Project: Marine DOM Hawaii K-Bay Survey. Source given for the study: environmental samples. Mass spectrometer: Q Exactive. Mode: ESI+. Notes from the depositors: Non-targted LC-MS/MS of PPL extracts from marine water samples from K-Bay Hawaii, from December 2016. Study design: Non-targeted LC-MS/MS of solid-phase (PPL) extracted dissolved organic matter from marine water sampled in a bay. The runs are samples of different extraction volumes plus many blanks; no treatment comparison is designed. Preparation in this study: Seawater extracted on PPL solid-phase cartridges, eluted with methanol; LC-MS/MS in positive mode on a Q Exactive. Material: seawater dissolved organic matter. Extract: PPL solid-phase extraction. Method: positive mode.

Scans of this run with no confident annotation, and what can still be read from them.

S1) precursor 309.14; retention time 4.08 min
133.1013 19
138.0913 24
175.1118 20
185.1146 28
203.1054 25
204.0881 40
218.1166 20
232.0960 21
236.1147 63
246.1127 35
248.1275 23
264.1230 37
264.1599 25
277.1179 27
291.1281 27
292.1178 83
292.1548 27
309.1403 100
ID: Probably not a sample metabolite as such: calcium adduct ion, CaC10H27N3O3S+. Estimated probability 0.61.

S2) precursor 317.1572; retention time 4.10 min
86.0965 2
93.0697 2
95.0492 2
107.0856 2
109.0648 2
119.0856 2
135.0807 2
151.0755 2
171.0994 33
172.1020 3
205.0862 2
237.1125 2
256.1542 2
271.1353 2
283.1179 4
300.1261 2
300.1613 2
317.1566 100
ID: Low-mass fragments fit 119.0856 C9H11+, 107.0856 C8H11+, 93.0697 C7H9+, 86.0965 C5H12N+. No formula scored well. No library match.

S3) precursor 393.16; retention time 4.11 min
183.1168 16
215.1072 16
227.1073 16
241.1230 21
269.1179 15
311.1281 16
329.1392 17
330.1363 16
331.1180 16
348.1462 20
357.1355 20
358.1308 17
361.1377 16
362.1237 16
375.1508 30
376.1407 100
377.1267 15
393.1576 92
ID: No formula scored well. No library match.
